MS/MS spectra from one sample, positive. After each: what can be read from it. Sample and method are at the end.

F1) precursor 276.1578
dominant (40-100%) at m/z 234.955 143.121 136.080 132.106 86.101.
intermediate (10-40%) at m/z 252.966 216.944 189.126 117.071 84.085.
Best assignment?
No confident match or formula. It comes off at 1.4 min.

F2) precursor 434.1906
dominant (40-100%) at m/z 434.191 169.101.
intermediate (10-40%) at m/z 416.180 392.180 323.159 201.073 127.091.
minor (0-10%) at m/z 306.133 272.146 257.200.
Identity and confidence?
Neutral losses: H2O to 416.180, C2H2O to 392.180. C17H32N5O4S2+; most likely C17H31N5O4S2 as [M+H]+. No structure assigned. Likely class: Carboxylic acids and derivatives. It comes off at 0.9 min.

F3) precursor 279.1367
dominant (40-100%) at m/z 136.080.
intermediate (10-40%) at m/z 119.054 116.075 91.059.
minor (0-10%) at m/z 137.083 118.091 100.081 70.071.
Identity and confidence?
Best ion formula, uncertain: C14H19N2O4+. A better scan would help confirm this. Some main peaks are unassigned, so the spectrum may be mixed. It comes off at 1.8 min.

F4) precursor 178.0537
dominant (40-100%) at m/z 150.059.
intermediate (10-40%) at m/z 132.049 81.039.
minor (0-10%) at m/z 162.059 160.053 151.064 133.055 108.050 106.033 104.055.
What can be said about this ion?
Neutral losses: CO to 150.059. Tentatively N-formyl-l-methionine, CSCCC(NC=O)C(=O)O (C6H11NO3S, [M+H]+). It comes off at 0.9 min.
Possible structures for C6H11NO3S [M+H]+ (probability): N-formyl-l-methionine, CSCCC(NC=O)C(=O)O, p=59%; other, p=41%

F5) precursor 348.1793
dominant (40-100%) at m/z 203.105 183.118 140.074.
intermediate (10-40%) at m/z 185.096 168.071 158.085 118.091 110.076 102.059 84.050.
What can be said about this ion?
C14H26N3O7+; most likely C14H25N3O7 as [M+H]+. No structure assigned. It comes off at 1.0 min.

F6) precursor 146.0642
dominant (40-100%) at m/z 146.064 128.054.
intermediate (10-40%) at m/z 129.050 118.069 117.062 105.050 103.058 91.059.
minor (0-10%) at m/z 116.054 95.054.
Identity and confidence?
Neutral losses: H2O to 128.054, CO to 118.069, HNCO to 103.058. Best ion formula, uncertain: C6H12NOS+. A better scan would help confirm this. It comes off at 1.2 min.

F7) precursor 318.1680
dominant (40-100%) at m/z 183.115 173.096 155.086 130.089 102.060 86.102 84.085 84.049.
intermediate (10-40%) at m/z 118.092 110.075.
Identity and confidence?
The ion is C13H24N3O6+. A better scan would help confirm this. Some main peaks are unassigned, so the spectrum may be mixed. It comes off at 0.9 min.

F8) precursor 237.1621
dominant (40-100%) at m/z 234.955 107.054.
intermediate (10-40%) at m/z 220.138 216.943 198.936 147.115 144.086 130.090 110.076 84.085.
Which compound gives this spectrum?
Best ion formula, uncertain: C13H21N2O2+. This spectrum alone may not be enough to confirm it. Some main peaks are unassigned, so the spectrum may be mixed. It comes off at 1.5 min.

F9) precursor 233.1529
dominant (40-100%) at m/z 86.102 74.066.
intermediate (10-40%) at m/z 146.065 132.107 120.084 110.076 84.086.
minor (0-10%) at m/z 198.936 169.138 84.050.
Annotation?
Best ion formula, uncertain: C10H21N2O4+. A better scan would help confirm this. Some main peaks are unassigned, so the spectrum may be mixed. It comes off at 1.2 min.

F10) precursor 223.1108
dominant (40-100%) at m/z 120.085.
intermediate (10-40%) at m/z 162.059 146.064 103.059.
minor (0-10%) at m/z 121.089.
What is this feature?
Candidate ion formulas, none certain: C8H19N2O3S+ (82% of fragment height). It comes off at 1.3 min.

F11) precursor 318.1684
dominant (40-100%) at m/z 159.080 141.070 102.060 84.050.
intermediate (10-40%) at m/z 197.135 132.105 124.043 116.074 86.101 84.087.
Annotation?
Best ion formula, uncertain: C13H24N3O6+. A better scan would help confirm this. Some main peaks are unassigned, so the spectrum may be mixed. It comes off at 1.7 min.

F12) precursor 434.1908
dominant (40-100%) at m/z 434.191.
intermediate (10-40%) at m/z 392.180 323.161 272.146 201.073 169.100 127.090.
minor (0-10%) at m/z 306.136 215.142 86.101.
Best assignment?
Neutral losses: C2H2O to 392.180. C17H32N5O4S2+; most likely C17H31N5O4S2 as [M+H]+. No structure assigned. A better scan would help confirm this. It comes off at 1.4 min.

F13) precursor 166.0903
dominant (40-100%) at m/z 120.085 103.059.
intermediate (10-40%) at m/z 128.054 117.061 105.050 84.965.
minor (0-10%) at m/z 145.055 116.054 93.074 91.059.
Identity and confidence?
Neutral losses: CH2O2 to 120.085. Candidate ion formulas, none certain: C6H16NO2S+ (62% of fragment height). The first would be C6H15NO2S as [M+H]+. It comes off at 1.3 min.

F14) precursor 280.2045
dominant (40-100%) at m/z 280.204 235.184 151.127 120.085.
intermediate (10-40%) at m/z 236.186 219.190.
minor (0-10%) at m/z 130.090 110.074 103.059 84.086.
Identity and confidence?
Neutral losses: CH3NO to 235.184. Best ion formula, uncertain: C15H26N3O2+. It comes off at 0.9 min.

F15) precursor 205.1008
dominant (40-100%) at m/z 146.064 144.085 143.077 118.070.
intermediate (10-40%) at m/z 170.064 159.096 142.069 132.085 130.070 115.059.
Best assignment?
Neutral losses: H2O + NH3 to 170.064, CH2O2 to 159.096, C2H5NO2 to 130.070. C11H13N2O2+; most likely C11H12N2O2 as [M+H]+. No structure assigned. Some main peaks are unassigned, so the spectrum may be mixed. It comes off at 1.7 min.

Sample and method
Organism: Mus musculus
Mass spectrometer: impact
Study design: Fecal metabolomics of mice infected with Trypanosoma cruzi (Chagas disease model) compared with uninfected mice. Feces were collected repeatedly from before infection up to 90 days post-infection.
Extract: 50% methanol
Method: LC-MS C18 positive ESI, maXis Impact
Infection phase: post
Treatment: uninfected control
Material: feces
Time: day 90 post-infection
Latitude and longitude as deposited: 32.84 N, 117.26 W
Health: healthy
